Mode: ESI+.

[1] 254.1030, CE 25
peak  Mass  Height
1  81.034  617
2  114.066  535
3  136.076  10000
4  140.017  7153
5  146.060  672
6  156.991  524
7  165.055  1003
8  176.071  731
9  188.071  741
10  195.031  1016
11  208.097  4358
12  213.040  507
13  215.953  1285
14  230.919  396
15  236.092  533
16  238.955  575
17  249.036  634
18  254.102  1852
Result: [M+H]+ of C12H15NO5; a weak lead is N-Lactoyl-tyrosine (N-Lac-Tyr), CC(O)C(=O)NC(Cc1ccc(O)cc1)C(=O)O or something close to it. Likely class: Carboxylic acids and derivatives.
Peak assignments: 254.102: precursor; 236.092: C12H14NO4+ loss of H2O; 208.097: C11H14NO3+ loss of CH2O2; 188.071: C11H10NO2+ loss of CH6O3; 176.071: C10H10NO2+ loss of C2H6O3; 165.055: C9H9O3+ loss of C3H7NO2; 146.060: C9H8NO+; 136.076: C8H10NO+; 81.034: C5H5O+
Chance of each structure for C12H15NO5 [M+H]+: N-Lactoyl-tyrosine (N-Lac-Tyr), CC(O)C(=O)NC(Cc1ccc(O)cc1)C(=O)O, p=21%; something else, p=79%

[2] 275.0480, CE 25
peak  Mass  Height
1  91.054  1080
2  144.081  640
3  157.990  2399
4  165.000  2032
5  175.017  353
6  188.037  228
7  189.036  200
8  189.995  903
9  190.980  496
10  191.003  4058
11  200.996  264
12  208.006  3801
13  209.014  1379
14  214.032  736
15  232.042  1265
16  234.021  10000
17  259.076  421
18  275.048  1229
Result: Probably not a sample metabolite as such: iron adduct ion, FeC12H15N2O2+. This scan alone may not settle the call.

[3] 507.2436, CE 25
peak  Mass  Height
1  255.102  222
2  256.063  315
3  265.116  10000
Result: Best ion formula, uncertain: C22H36N4NaO8+. Likely class: Carboxylic acids and derivatives.
Peak assignments: 265.116: C11H18N2NaO4+

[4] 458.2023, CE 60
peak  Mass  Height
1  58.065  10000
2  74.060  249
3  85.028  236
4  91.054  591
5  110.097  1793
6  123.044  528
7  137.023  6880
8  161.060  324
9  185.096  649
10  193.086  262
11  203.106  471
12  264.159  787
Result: Tentative formulas, best first: C21H32NO10+ (score 0.86, explains 93%). If C21H32NO10+: assigned ions: 264.159 C15H22NO3+, 203.106 C13H15O2+, 185.096 C13H13O+, 137.023 C7H5O3+, 123.044 C7H7O2+, 91.054 C7H7+. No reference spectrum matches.

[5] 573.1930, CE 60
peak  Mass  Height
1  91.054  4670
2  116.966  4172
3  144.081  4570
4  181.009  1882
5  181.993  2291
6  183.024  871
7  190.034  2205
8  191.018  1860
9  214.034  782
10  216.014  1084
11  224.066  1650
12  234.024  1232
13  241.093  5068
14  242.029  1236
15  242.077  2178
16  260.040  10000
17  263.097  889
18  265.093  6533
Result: Low-mass fragments fit 144.081 C10H10N+, 91.054 C7H7+. Possible markers: 91.054 (benzyl or tropylium). No confident formula. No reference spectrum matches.

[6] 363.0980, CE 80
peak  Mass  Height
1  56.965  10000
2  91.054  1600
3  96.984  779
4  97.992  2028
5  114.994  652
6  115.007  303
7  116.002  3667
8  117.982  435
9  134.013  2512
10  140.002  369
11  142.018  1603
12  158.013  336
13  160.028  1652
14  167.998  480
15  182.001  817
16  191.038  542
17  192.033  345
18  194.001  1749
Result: Probably not a sample metabolite as such: calcium adduct ion, CaC10H26NO8Cl+.

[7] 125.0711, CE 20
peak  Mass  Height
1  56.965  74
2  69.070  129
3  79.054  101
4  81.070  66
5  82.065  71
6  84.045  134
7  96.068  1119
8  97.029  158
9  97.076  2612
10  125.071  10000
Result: Ion C6H9N2O+, likely [M+H]+ of C6H8N2O; structure open.
Peak assignments: 125.071: precursor; 97.076: C5H9N2+ loss of CO; 84.045: C4H6NO+ loss of C2H3N; 69.070: C5H9+ loss of CN2O

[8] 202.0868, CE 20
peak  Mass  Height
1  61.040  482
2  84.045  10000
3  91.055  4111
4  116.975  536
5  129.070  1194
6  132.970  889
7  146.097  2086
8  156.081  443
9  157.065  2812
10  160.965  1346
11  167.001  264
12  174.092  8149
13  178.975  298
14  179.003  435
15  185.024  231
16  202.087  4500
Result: Precursor loses CO to 174.092, CH3NO to 157.065. Tentative formulas, best first: C12H12NO2+ (score 0.90, explains 70%). If C12H12NO2+: fragments: 174.092 C11H12NO+, 157.065 C11H9O+, 156.081 C11H10N+, 146.097 C10H12N+, 129.070 C10H9+, 91.055 C7H7+, 84.045 C4H6NO+. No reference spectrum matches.

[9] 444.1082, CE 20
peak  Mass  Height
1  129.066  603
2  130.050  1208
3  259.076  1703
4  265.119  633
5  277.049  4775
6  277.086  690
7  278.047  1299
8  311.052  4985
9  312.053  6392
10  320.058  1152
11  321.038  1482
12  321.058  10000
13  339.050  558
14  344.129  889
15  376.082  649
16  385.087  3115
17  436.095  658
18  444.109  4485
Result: Low-mass fragments fit 130.050 C5H8NO3+, 129.066 C5H9N2O2+. No confident formula. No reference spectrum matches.

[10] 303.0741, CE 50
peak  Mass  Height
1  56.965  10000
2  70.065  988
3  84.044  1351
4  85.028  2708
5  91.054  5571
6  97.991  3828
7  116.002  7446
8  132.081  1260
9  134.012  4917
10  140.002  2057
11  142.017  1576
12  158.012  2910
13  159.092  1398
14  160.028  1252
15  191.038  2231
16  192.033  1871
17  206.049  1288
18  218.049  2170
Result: Low-mass fragments fit 159.092 C10H11N2+, 132.081 C9H10N+, 91.054 C7H7+, 85.028 C4H5O2+, 84.044 C4H6NO+, 70.065 C4H8N+. Possible markers: 91.054 (benzyl or tropylium). No confident formula. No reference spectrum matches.

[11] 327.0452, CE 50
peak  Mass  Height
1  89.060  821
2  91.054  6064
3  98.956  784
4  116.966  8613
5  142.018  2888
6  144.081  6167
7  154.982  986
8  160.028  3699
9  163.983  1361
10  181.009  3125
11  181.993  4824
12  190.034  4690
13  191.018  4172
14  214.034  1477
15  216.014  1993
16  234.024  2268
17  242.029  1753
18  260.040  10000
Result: Low-mass fragments fit 91.054 C7H7+, 89.060 C4H9O2+. Possible markers: 91.054 (benzyl or tropylium). No confident formula. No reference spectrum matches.

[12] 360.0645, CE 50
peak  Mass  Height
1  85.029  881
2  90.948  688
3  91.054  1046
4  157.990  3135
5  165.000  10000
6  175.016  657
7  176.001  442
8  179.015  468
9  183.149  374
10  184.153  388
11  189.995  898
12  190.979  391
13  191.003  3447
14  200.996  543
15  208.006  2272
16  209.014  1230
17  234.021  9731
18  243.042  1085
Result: Probably not a sample metabolite as such: iron adduct ion, FeC15H21O5Na+.

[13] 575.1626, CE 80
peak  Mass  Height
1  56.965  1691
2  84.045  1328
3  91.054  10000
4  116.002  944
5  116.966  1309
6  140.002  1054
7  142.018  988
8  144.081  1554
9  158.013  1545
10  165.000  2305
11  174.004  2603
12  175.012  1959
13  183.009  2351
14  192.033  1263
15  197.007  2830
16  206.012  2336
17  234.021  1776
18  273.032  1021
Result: Low-mass fragments fit 144.081 C10H10N+, 91.054 C7H7+, 84.045 C4H6NO+. Possible markers: 91.054 (benzyl or tropylium). No confident formula. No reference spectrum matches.

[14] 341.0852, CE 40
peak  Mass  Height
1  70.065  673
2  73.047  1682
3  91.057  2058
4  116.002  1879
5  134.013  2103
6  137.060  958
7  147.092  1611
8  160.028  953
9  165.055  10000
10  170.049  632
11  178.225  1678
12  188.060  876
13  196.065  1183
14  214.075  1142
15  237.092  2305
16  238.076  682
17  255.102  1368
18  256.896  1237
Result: Composition C13H18NaO9+; not identified further. This scan alone may not settle the call.

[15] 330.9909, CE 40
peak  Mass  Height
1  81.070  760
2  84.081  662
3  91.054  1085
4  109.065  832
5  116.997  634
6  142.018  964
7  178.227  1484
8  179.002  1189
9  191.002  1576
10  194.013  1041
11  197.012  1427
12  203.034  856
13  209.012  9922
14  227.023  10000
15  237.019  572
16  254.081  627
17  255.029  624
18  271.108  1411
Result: Low-mass fragments fit 109.065 C7H9O+, 91.054 C7H7+, 84.081 C5H10N+, 81.070 C6H9+. No confident formula. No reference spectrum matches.

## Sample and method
Study organism: Homo sapiens
Dataset: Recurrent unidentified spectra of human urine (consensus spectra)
